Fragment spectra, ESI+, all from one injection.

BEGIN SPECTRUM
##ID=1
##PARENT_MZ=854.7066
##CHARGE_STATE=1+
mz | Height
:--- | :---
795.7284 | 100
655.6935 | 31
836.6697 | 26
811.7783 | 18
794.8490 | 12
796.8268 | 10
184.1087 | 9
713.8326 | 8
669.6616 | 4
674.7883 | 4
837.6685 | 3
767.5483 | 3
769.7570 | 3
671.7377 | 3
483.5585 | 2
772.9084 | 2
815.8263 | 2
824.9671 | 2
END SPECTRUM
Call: Ion formula probably C50H96NO9+. This ion alone may not settle the call. It comes off at 3758 s.

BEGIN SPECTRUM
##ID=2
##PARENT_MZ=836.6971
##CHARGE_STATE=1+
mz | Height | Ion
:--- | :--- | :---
292.3000 | 100 | C20H38N+
280.2999 | 20 | C19H38N+
264.2686 | 16 | C18H34N+
656.6342 | 15 | C44H82NO2+ loss of C6H12O6
310.3103 | 10 | C20H40NO+
658.6498 | 8 | C44H84NO2+ loss of C6H10O6
653.6063 | 8 | C41H81O5+ loss of C9H13NO3
184.0734 | 5 | 
644.6351 | 4 | 
777.5984 | 3 | 
674.6450 | 3 | 
252.2688 | 3 | 
652.6006 | 2 | 
294.3155 | 2 | 
END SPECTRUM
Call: A weak lead: HexCer 44:3;O2, C50H93NO8, [M+H]+. (p = 0.65). It comes off at 3758 s.

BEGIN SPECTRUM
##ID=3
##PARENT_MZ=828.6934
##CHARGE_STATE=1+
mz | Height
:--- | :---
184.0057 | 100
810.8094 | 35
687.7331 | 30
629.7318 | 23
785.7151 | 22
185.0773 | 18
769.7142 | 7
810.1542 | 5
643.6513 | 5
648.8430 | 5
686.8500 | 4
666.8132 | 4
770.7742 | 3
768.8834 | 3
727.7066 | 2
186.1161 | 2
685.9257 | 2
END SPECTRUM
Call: Ion formula probably C48H94NO9+. A better scan would help confirm this. Some main peaks are unassigned, so the spectrum may be mixed. It comes off at 3760 s.

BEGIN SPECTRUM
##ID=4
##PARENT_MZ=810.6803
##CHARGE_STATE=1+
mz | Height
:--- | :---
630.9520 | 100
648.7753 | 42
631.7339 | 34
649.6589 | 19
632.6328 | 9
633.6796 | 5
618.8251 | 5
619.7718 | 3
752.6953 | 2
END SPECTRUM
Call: Composition C48H92NO8+; not identified further. A better scan would help confirm this. Some main peaks are unassigned, so the spectrum may be mixed. It comes off at 3763 s.

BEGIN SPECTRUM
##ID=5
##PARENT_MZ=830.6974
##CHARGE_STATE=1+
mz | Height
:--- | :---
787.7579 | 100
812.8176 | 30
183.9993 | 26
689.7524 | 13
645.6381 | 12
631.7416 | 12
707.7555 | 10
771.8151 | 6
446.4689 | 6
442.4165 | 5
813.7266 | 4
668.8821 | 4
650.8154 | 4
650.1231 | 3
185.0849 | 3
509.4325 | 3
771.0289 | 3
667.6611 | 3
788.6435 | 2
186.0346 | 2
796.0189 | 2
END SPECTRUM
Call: Ion formula probably C48H97NO7P+. A better scan would help confirm this. Some main peaks are unassigned, so the spectrum may be mixed. It comes off at 3764 s.

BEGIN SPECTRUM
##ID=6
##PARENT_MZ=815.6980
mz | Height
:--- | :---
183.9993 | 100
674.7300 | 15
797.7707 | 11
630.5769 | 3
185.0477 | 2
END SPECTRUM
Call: Ion formula probably C47H96N2O6P+. It comes off at 3775 s.

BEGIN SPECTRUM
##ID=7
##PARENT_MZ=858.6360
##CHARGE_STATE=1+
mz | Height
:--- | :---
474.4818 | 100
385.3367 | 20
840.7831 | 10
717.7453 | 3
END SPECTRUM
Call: Composition C51H89NO7P+; not identified further. Likely class: Glycerophospholipids. A better scan would help confirm this. (p = 0.96). It comes off at 3777 s.

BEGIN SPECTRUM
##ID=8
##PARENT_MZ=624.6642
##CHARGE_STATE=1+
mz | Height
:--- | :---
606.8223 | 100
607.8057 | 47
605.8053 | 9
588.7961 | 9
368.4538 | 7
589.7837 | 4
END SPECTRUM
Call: Composition C41H86NO2+; not identified further. A better scan would help confirm this. It comes off at 3784 s.

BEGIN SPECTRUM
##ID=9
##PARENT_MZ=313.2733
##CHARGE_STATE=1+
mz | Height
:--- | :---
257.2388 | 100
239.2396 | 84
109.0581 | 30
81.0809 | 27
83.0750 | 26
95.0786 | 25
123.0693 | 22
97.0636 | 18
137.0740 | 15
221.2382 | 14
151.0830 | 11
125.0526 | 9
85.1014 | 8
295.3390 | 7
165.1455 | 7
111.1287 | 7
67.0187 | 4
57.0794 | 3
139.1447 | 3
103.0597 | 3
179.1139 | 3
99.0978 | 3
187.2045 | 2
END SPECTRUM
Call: Ion formula probably C19H37O3+. A better scan would help confirm this. Some main peaks are unassigned, so the spectrum may be mixed. It comes off at 3789 s.

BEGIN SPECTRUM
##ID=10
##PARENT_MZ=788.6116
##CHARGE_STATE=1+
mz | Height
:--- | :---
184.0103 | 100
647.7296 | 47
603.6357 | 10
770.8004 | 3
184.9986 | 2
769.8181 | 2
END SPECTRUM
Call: Ion formula probably C44H87NO8P+. A better scan would help confirm this. It comes off at 3789 s.

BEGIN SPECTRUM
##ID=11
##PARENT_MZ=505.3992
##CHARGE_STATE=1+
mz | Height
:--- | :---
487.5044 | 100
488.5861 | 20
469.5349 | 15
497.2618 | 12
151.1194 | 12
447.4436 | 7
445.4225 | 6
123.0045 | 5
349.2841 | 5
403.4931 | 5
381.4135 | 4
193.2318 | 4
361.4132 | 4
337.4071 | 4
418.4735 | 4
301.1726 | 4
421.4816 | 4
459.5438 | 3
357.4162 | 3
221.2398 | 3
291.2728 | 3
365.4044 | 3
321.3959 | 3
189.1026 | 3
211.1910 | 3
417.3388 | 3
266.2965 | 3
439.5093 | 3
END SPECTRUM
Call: Ion formula probably C30H53N2O4+. A better scan would help confirm this. Some main peaks are unassigned, so the spectrum may be mixed. It comes off at 3792 s.

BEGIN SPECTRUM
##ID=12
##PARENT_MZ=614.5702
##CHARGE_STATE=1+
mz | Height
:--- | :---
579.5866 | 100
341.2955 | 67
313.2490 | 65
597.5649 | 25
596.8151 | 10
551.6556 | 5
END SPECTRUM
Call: Ion formula probably C37H76NO5+. A better scan would help confirm this. Some main peaks are unassigned, so the spectrum may be mixed. It comes off at 3794 s.

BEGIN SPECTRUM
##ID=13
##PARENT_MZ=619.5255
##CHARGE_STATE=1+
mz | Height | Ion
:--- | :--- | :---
619.5277 | 100 | precursor
313.2737 | 26 | C19H37O3+
341.3049 | 17 | C21H41O3+
266.2843 | 12 | 
95.0853 | 6 | C7H11+
267.2873 | 5 | 
335.2558 | 5 | C19H36NaO3+
97.1010 | 4 | C7H13+
109.1011 | 4 | C8H13+
363.2894 | 3 | 
111.1166 | 3 | C8H15+
123.1169 | 2 | C9H15+
257.2471 | 2 | C16H33O2+
601.6115 | 2 | 
121.1009 | 2 | C9H13+
600.6109 | 2 | 
239.2365 | 1 | C16H31O+
135.1165 | 1 | C10H15+
137.1326 | 1 | C10H17+
285.2773 | 1 | 
563.4923 | 1 | 
576.4936 | 1 | 
107.0854 | 1 | 
467.6850 | 1 | 
93.0701 | 1 | 
268.8127 | 1 | 
102.8502 | 1 | 
432.0960 | 1 | 
END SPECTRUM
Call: C37H72NaO5+; most likely C37H72O5 as [M+Na]+. No structure assigned. Likely class: Glycerolipids. (p = 0.87). It comes off at 3797 s.

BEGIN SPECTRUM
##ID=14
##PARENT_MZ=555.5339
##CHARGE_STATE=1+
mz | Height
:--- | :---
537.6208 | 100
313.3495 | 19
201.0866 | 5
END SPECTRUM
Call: Ion formula probably C35H71O4+. A better scan would help confirm this. Some main peaks are unassigned, so the spectrum may be mixed. It comes off at 3800 s.

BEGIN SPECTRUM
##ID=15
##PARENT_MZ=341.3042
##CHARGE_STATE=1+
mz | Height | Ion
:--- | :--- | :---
285.3147 | 100 | C19H41O+ loss of C2O2
267.3035 | 54 | C19H39+ loss of C2H2O3
97.0957 | 30 | 
95.0249 | 29 | 
109.0664 | 26 | 
123.0475 | 22 | 
81.0433 | 21 | 
111.0437 | 18 | C6H7O2+
83.0744 | 14 | 
137.0518 | 14 | 
249.2563 | 13 | 
165.1144 | 8 | 
151.0897 | 7 | 
125.0520 | 4 | 
179.1078 | 3 | 
193.1992 | 3 | 
99.1382 | 3 | 
103.1188 | 2 | 
153.1159 | 2 | 
79.0727 | 2 | 
323.3255 | 2 | 
END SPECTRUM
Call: Ion formula probably C21H41O3+. (p = 0.78). It comes off at 3801 s.

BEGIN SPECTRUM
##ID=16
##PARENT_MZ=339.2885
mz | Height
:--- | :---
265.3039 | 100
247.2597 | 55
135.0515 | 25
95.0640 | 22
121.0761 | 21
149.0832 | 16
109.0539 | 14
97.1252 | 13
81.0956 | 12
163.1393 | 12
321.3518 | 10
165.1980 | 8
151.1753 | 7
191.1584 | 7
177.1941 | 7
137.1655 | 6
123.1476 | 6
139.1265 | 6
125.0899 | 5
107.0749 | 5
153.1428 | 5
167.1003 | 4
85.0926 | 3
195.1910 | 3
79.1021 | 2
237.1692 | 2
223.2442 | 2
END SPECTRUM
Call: Ion formula probably C21H39O3+. A better scan would help confirm this. Some main peaks are unassigned, so the spectrum may be mixed. It comes off at 3802 s.

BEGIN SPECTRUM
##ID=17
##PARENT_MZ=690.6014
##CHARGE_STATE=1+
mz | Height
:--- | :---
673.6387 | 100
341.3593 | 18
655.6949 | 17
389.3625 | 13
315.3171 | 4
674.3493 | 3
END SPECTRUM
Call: Composition C43H80NO5+; not identified further. A better scan would help confirm this. Some main peaks are unassigned, so the spectrum may be mixed. It comes off at 3803 s.

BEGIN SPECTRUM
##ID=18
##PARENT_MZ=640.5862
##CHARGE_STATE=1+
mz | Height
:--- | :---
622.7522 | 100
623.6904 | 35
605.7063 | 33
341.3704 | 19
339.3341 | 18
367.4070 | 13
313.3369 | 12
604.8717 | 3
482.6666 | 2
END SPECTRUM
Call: Composition C39H78NO5+; not identified further. A better scan would help confirm this. Some main peaks are unassigned, so the spectrum may be mixed. It comes off at 3805 s.

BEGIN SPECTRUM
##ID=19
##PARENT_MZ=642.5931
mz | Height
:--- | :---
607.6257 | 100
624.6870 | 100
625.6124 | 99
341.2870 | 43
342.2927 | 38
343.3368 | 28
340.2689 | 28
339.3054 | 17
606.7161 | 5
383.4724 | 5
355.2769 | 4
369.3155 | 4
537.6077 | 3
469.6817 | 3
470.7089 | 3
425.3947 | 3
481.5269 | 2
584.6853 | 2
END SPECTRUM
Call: Ion formula probably C39H78NO5+. What was isolated is the M+2 isotope of that ion. It comes off at 3814 s.

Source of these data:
Source: Homo sapiens
Mass spectrometer: LTQ Orbitrap Velos
Sample: time: 0 hours; material: Calu-3 2B4 cells; method: lipidomics, positive mode; treatment: MERS-CoV delta4b mutant infection
Study: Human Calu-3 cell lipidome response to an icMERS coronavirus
